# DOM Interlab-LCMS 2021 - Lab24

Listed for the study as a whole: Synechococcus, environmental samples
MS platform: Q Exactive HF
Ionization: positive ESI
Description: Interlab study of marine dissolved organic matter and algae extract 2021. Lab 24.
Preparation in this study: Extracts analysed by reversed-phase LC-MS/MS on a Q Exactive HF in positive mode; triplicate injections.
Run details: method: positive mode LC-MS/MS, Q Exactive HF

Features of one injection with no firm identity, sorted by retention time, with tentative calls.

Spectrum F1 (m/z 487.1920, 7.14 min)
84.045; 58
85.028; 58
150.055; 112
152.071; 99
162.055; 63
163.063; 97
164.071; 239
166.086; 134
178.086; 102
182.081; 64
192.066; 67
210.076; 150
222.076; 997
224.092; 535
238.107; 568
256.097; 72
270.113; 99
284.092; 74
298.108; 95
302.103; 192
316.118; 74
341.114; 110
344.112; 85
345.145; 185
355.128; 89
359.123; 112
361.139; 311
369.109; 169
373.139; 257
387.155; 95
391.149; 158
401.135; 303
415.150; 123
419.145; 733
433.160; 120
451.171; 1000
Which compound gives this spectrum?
Mass differences fit 2 H2O to 451.171, 3 H2O to 433.160. Ranked ion formulas (unconfirmed): C21H31N2O11+, score 0.76. If C21H31N2O11+: main product ions: 451.171 C21H27N2O9+, 433.160 C21H25N2O8+, 419.145 C20H23N2O8+, 415.150 C21H23N2O7+, 401.135 C20H21N2O7+, 391.149 C19H23N2O7+, 387.155 C20H23N2O6+, 373.139 C19H21N2O6+, 369.109 C19H17N2O6+, 361.139 C18H21N2O6+, 359.123 C18H19N2O6+, 355.128 C19H19N2O5+, 345.145 C18H21N2O5+, 341.114 C18H17N2O5+, 256.097 C15H14NO3+, 238.107 C12H16NO4+, 224.092 C11H14NO4+, 222.076 C11H12NO4+, 210.076 C10H12NO4+, 192.066 C10H10NO3+, 182.081 C9H12NO3+, 178.086 C10H12NO2+, 166.086 C9H12NO2+, 164.071 C9H10NO2+, 162.055 C9H8NO2+, 152.071 C8H10NO2+, 150.055 C8H8NO2+, 85.028 C4H5O2+, 84.045 C4H6NO+.

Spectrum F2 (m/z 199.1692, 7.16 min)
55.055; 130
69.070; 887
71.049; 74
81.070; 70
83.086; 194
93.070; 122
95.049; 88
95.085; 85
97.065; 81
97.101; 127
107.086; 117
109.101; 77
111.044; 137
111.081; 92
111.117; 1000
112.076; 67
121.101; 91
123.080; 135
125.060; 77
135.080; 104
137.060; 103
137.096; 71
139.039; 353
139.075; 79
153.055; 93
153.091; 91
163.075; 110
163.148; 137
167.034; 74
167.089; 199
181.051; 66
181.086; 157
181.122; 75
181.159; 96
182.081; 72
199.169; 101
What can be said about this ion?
[M+H]+ of C12H22O2; a weak lead is 5-Dodecanolide, CCCCCCCC1CCCC(=O)O1 or something close to it. Likely class: Lactones.
Ranked candidates for C12H22O2 [M+H]+: 5-Dodecanolide, CCCCCCCC1CCCC(=O)O1 (24%); 3,5-diethyl-4-propyloxan-2-one, CCCC1C(CC)COC(=O)C1CC (4%); other (72%)
Peak formulas, by exact mass: 199.169 precursor; 181.159 C12H21O+ (loss of H2O); 163.148 C12H19+ (loss of 2 H2O); 137.096 C9H13O+ (loss of C3H10O); 121.101 C9H13+ (loss of C3H10O2); 111.117 C8H15+ (loss of C4H8O2); 111.081 C7H11O+ (loss of C5H12O); 109.101 C8H13+ (loss of C4H10O2); 107.086 C8H11+ (loss of C4H12O2); 97.101 C7H13+; 97.065 C6H9O+; 95.085 C7H11+; 95.049 C6H7O+; 93.070 C7H9+; 83.086 C6H11+; 81.070 C6H9+; 71.049 C4H7O+; 69.070 C5H9+; 55.055 C4H7+

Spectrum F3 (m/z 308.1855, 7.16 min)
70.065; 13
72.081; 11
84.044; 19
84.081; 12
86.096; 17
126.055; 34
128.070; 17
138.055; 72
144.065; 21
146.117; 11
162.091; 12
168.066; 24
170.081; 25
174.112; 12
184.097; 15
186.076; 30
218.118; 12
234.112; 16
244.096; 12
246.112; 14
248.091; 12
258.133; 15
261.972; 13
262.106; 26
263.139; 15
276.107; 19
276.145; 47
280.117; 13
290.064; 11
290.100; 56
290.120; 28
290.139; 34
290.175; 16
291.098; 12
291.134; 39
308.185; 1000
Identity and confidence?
Ion formula probably C17H26NO4+. This spectrum alone may not be enough to confirm it.
Ranked candidates for C17H25NO4 [M+H]+: O=C(CCCCCCCO)NC(Cc1ccccc1)C(=O)O (in silico) (8%); CCCCCC(O)CC(=O)NC(Cc1ccccc1)C(=O)O (in silico) (4%); other (88%)
Peak formulas, by exact mass: 308.185 precursor; 290.175 C17H24NO3+ (loss of H2O); 246.112 C14H16NO3+ (loss of C3H10O); 234.112 C13H16NO3+ (loss of C4H10O); 218.118 C13H16NO2+ (loss of C4H10O2); 186.076 C8H12NO4+; 184.097 C9H14NO3+; 174.112 C8H16NO3+; 170.081 C8H12NO3+; 168.066 C8H10NO3+; 162.091 C10H12NO+; 146.117 C7H16NO2+; 144.065 C6H10NO3+; 138.055 C7H8NO2+; 128.070 C6H10NO2+; 126.055 C6H8NO2+; 86.096 C5H12N+; 84.081 C5H10N+; 84.044 C4H6NO+; 72.081 C4H10N+; 70.065 C4H8N+

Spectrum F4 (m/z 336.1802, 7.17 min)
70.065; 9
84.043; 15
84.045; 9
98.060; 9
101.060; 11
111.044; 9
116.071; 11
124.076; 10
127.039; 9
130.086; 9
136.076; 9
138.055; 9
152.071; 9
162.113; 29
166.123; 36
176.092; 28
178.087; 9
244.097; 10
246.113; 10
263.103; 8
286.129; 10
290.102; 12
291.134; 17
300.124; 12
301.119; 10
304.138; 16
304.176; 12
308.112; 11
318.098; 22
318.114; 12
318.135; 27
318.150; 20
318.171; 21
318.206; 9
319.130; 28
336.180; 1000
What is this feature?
Ion formula probably C18H26NO5+.

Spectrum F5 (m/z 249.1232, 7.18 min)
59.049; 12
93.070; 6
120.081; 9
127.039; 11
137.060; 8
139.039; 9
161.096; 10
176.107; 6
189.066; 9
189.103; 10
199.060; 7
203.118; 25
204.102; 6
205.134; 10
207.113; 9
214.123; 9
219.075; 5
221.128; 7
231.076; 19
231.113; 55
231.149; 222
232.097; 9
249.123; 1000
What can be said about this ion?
Ion formula probably C13H17N2O3+.

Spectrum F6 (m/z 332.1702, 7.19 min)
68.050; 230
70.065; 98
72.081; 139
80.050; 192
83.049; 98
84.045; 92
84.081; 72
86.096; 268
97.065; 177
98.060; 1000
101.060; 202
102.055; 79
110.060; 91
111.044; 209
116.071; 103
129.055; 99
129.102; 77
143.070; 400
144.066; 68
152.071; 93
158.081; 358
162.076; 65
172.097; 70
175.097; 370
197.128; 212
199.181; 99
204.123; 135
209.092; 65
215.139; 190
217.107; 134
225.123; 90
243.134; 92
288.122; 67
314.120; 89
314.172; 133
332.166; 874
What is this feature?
Likely formula C15H25NO7 ([M+H]+, ion C15H26NO7+).
Peak formulas, by exact mass: 217.107 C10H17O5+; 204.123 C9H18NO4+; 175.097 C8H15O4+; 172.097 C8H14NO3+; 162.076 C6H12NO4+; 158.081 C7H12NO3+; 152.071 C8H10NO2+; 144.066 C6H10NO3+; 143.070 C7H11O3+; 129.055 C6H9O3+; 116.071 C5H10NO2+; 111.044 C6H7O2+; 110.060 C6H8NO+; 102.055 C4H8NO2+; 101.060 C5H9O2+; 98.060 C5H8NO+; 97.065 C6H9O+; 86.096 C5H12N+; 84.081 C5H10N+; 84.045 C4H6NO+; 83.049 C5H7O+; 80.050 C5H6N+; 72.081 C4H10N+; 70.065 C4H8N+; 68.050 C4H6N+

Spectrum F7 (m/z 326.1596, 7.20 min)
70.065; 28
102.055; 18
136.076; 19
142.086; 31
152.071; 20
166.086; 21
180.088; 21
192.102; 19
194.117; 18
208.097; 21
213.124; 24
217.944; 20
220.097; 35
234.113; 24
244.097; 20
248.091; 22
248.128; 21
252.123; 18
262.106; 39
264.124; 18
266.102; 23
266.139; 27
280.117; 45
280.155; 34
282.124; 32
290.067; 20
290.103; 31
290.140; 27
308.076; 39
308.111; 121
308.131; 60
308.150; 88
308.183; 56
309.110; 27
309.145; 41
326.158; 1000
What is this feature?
Mass differences fit H2O to 308.150, 2 H2O to 290.140, CH2O2 to 280.155, C2H4O2 to 266.139. By mass alone: 152.071 C8H10NO2+, 142.086 C7H12NO2+, 136.076 C8H10NO+, 102.055 C4H8NO2+, 70.065 C4H8N+. Often a marker: 136.076 (tyrosine immonium), 70.065 (proline immonium); isomers are possible.

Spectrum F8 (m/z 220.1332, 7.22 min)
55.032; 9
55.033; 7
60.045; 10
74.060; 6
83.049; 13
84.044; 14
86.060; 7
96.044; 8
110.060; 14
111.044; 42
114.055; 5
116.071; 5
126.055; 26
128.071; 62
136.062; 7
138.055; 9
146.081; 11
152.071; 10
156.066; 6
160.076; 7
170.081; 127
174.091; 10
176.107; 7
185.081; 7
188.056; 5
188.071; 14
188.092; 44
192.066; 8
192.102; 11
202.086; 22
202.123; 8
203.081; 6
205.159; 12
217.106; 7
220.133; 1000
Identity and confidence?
Likely formula C13H17NO2 ([M+H]+, ion C13H18NO2+).

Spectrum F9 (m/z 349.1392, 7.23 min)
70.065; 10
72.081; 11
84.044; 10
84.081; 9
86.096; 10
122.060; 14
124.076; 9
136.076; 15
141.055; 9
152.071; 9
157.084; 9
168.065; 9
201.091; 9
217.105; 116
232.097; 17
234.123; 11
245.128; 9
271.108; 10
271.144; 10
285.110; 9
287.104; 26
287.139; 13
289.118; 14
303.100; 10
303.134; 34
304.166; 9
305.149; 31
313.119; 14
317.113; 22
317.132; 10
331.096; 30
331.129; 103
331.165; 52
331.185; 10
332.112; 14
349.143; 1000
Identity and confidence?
Mass differences fit H2O to 331.129, CH4O to 317.113, CO2 to 305.149, CH2O2 to 303.134. By mass alone: 152.071 C8H10NO2+, 141.055 C7H9O3+, 136.076 C8H10NO+, 124.076 C7H10NO+, 122.060 C7H8NO+, 86.096 C5H12N+, 84.081 C5H10N+, 84.044 C4H6NO+, 72.081 C4H10N+, 70.065 C4H8N+.

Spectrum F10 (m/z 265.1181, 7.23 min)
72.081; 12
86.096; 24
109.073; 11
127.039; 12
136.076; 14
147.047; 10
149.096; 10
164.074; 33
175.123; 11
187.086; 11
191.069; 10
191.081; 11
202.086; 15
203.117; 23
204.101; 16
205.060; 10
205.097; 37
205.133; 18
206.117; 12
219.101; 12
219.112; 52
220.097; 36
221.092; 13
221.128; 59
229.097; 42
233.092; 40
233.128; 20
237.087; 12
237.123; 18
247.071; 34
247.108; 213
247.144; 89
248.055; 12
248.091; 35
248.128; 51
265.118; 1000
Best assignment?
Ion formula C13H17N2O4+; adduct and structure open. A better scan would help confirm this.
Peak formulas, by exact mass: 265.118 precursor; 248.091 C13H14NO4+ (loss of NH3); 247.108 C13H15N2O3+ (loss of H2O); 237.123 C12H17N2O3+ (loss of CO); 237.087 C11H13N2O4+ (loss of C2H4); 233.092 C12H13N2O3+ (loss of CH4O); 229.097 C13H13N2O2+ (loss of 2 H2O); 221.128 C12H17N2O2+ (loss of CO2); 221.092 C11H13N2O3+ (loss of C2H4O); 220.097 C12H14NO3+ (loss of CH3NO); 219.112 C12H15N2O2+ (loss of CH2O2); 206.117 C12H16NO2+ (loss of CHNO2); 205.097 C11H13N2O2+ (loss of C2H4O2); 205.060 C10H9N2O3+ (loss of C3H8O); 204.101 C12H14NO2+ (loss of CH3NO2); 203.117 C12H15N2O+ (loss of CH2O3); 202.086 C12H12NO2+ (loss of CH5NO2); 191.081 C10H11N2O2+ (loss of C3H6O2); 187.086 C11H11N2O+ (loss of C2H6O3); 175.123 C11H15N2+ (loss of C2H2O4); 149.096 C10H13O+; 136.076 C8H10NO+; 127.039 C6H7O3+; 86.096 C5H12N+; 72.081 C4H10N+

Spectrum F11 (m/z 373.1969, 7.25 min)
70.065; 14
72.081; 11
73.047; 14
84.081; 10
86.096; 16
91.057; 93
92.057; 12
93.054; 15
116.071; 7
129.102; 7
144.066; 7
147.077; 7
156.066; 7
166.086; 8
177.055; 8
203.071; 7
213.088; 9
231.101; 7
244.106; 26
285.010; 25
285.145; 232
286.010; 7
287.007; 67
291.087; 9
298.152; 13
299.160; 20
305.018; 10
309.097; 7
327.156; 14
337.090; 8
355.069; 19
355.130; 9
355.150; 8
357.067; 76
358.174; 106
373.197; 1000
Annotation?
Ion formula probably C17H29N2O7+. Another ion of the same compound would help confirm this.
Peak formulas, by exact mass: 373.197 precursor; 358.174 C16H26N2O7+•; 327.156 C15H23N2O6+ (loss of C2H6O); 299.160 C14H23N2O5+ (loss of C3H6O2); 285.145 C13H21N2O5+ (loss of C4H8O2); 244.106 C10H16N2O5+•; 93.054 C3H9O3+; 86.096 C5H12N+; 84.081 C5H10N+; 72.081 C4H10N+; 70.065 C4H8N+

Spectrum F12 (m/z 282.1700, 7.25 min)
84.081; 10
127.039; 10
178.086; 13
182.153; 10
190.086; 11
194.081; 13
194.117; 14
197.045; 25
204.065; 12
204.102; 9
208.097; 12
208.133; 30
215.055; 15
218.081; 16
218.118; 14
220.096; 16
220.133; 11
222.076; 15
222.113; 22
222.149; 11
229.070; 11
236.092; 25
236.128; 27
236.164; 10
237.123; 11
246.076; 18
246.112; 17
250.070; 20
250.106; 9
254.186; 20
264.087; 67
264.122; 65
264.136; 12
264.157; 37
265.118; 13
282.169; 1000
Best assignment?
Ion formula probably C15H24NO4+.

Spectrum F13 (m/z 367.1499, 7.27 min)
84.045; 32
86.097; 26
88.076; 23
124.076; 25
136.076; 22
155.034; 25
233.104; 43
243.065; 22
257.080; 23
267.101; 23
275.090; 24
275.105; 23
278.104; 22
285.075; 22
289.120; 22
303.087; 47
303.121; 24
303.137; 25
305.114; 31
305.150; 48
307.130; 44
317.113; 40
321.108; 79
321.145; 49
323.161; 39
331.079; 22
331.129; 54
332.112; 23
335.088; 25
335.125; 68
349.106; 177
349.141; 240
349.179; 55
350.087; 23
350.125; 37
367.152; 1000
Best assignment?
Ion formula probably C17H23N2O7+. A better scan would help confirm this.

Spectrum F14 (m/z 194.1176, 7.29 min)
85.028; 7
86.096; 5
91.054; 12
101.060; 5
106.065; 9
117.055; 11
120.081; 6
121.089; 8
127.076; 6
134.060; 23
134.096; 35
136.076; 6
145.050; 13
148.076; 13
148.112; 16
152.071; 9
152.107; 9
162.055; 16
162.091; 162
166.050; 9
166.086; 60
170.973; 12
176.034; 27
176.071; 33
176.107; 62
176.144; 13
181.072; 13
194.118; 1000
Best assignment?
Likely formula C11H15NO2 ([M+H]+, ion C11H16NO2+).
Peak formulas, by exact mass: 194.118 precursor; 176.107 C11H14NO+ (loss of H2O); 166.086 C9H12NO2+ (loss of C2H4); 162.091 C10H12NO+ (loss of CH4O); 152.107 C9H14NO+ (loss of C2H2O); 152.071 C8H10NO2+ (loss of C3H6); 148.112 C10H14N+ (loss of CH2O2); 148.076 C9H10NO+ (loss of C2H6O); 134.096 C9H12N+ (loss of C2H4O2); 134.060 C8H8NO+ (loss of C3H8O); 106.065 C7H8N+ (loss of C4H8O2); 91.054 C7H7+; 85.028 C4H5O2+

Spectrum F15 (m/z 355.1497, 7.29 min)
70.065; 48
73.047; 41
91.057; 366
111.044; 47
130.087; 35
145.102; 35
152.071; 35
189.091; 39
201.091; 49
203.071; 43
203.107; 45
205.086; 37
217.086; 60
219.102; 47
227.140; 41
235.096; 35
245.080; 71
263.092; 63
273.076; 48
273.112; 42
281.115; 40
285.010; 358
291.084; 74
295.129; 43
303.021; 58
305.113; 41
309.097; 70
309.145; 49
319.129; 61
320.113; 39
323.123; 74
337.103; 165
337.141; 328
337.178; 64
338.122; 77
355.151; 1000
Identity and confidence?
Ion formula probably C16H23N2O7+.
Peak formulas, by exact mass: 355.151 precursor; 337.141 C16H21N2O6+ (loss of H2O); 323.123 C15H19N2O6+ (loss of CH4O); 320.113 C16H18NO6+ (loss of H2O + NH3); 319.129 C16H19N2O5+ (loss of 2 H2O); 309.145 C15H21N2O5+ (loss of CH2O2); 309.097 C15H17O7+ (loss of CH6N2); 305.113 C15H17N2O5+ (loss of CH6O2); 295.129 C14H19N2O5+ (loss of C2H4O2); 273.076 C15H13O5+ (loss of CH10N2O2); 263.092 C14H15O5+ (loss of C2H8N2O2); 245.080 C14H13O4+; 235.096 C13H15O4+; 227.140 C11H19N2O3+; 219.102 C13H15O3+; 217.086 C13H13O3+; 205.086 C12H13O3+; 203.107 C13H15O2+; 203.071 C12H11O3+; 201.091 C13H13O2+; 189.091 C12H13O2+; 152.071 C8H10NO2+; 145.102 C11H13+; 130.087 C6H12NO2+; 111.044 C6H7O2+; 70.065 C4H8N+

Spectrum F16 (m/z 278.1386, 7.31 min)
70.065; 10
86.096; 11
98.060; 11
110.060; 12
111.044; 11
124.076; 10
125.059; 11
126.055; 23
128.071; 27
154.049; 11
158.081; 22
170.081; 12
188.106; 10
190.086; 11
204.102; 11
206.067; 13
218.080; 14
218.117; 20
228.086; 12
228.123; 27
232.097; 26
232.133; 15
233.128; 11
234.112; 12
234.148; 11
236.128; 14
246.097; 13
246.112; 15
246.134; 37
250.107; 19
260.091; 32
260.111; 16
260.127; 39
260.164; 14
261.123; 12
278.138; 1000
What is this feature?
Ion formula probably C15H20NO4+.
Peak formulas, by exact mass: 278.138 precursor; 260.127 C15H18NO3+ (loss of H2O); 250.107 C13H16NO4+ (loss of C2H4); 246.112 C14H16NO3+ (loss of CH4O); 236.128 C13H18NO3+ (loss of C2H2O); 234.148 C14H20NO2+ (loss of CO2); 234.112 C13H16NO3+ (loss of C2H4O); 232.133 C14H18NO2+ (loss of CH2O2); 232.097 C13H14NO3+ (loss of C2H6O); 228.123 C11H18NO4+ (loss of C4H2); 218.117 C13H16NO2+ (loss of C2H4O2); 204.102 C12H14NO2+ (loss of C3H6O2); 190.086 C11H12NO2+ (loss of C4H8O2); 188.106 C12H14NO+ (loss of C3H6O3); 170.081 C8H12NO3+; 158.081 C7H12NO3+; 154.049 C7H8NO3+; 128.071 C6H10NO2+; 126.055 C6H8NO2+; 125.059 C7H9O2+; 124.076 C7H10NO+; 111.044 C6H7O2+; 110.060 C6H8NO+; 98.060 C5H8NO+; 86.096 C5H12N+; 70.065 C4H8N+
